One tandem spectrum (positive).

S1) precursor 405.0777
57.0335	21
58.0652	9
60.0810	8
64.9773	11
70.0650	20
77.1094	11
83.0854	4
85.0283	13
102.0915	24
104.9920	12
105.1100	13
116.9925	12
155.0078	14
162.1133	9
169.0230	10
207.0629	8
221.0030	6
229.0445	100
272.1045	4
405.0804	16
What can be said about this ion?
Mass differences fit C6H8O6 to 229.0445. By mass alone: 102.0915 C5H12NO+, 85.0283 C4H5O2+, 70.0650 C4H8N+, 60.0810 C3H10N+, 58.0652 C3H8N+, 57.0335 C3H5O+. No confident formula. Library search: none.
